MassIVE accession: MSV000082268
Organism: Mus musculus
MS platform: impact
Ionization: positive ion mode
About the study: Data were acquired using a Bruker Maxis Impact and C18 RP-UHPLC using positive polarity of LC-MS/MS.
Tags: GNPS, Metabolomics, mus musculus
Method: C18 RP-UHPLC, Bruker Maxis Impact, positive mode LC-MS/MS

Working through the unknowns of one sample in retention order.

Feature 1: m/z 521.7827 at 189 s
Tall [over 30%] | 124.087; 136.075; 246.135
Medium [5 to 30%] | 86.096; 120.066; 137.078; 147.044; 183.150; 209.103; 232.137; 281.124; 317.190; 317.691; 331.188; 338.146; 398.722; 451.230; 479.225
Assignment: Small ions: 136.075 C8H10NO+, 124.087 C6H10N3+, 86.096 C5H12N+. Often a marker: 136.075 (tyrosine immonium); isomers are possible.

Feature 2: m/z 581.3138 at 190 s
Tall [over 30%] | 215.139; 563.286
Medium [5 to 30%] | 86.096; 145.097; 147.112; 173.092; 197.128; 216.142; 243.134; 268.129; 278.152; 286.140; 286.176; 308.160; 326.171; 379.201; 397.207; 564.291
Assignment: Small ions: 147.112 C6H15N2O2+, 86.096 C5H12N+. Often a marker: 86.096 (leucine or isoleucine immonium); isomers are possible.

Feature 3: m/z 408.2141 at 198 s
Tall [over 30%] | 86.096 [C5H12N+]; 120.081; 166.086 [C9H12NO2+]; 197.129 [C10H17N2O2+]; 215.139 [C10H19N2O3+]
Medium [5 to 30%] | 84.045 [C4H6NO+]; 102.055 [C4H8NO2+]; 110.070 [C5H8N3+]; 121.084; 129.068; 129.100; 136.076 [C8H10NO+]; 159.092 [C10H11N2+]; 170.119; 173.127; 231.113 [C13H15N2O2+]; 243.136; 279.169 [C15H23N2O3+]
Assignment: Tentatively Glu-Leu-Phe, CC(C)CC(NC(=O)C(N)CCC(=O)O)C(=O)NC(Cc1ccccc1)C(=O)O or a related isomer (C20H29N3O6, [M+H]+).
Possible structures for C20H29N3O6 [M+H]+ (probability): Glu-Leu-Phe, CC(C)CC(NC(=O)C(N)CCC(=O)O)C(=O)NC(Cc1ccccc1)C(=O)O, p=58%; Glu-Ile-Phe, CCC(C)C(NC(=O)C(N)CCC(=O)O)C(=O)NC(Cc1ccccc1)C(=O)O, p=9%; none of these, p=33%

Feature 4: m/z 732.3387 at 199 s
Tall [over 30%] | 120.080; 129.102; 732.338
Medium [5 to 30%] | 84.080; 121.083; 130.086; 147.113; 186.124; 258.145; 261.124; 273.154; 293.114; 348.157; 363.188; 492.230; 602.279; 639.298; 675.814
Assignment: Small ions: 147.113 C6H15N2O2+, 130.086 C6H12NO2+, 84.080 C5H10N+.

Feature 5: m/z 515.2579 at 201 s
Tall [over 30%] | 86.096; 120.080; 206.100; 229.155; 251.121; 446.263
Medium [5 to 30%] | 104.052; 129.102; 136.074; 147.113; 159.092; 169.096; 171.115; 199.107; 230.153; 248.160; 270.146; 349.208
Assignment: Small ions: 86.096 C5H12N+. Often a marker: 86.096 (leucine or isoleucine immonium); isomers are possible.

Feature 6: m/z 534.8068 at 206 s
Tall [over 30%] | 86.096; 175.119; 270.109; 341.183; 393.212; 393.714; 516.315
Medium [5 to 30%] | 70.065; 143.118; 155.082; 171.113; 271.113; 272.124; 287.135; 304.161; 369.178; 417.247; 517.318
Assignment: Small ions: 143.118 C7H15N2O+, 86.096 C5H12N+, 70.065 C4H8N+. Often a marker: 86.096 (leucine or isoleucine immonium); isomers are possible.

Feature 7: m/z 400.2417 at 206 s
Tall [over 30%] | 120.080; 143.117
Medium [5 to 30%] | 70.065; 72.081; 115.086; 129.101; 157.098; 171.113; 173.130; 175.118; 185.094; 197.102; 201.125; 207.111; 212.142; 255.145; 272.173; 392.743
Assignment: Small ions: 171.113 C8H15N2O2+, 115.086 C5H11N2O+, 72.081 C4H10N+, 70.065 C4H8N+.

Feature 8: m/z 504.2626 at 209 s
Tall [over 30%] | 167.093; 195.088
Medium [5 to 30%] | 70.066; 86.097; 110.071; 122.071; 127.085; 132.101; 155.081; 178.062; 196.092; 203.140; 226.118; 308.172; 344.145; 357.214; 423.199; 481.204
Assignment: Small ions: 122.071 C6H8N3+, 110.071 C5H8N3+, 86.097 C5H12N+, 70.066 C4H8N+. Often a marker: 110.071 (histidine immonium), 86.097 (leucine or isoleucine immonium); isomers are possible.
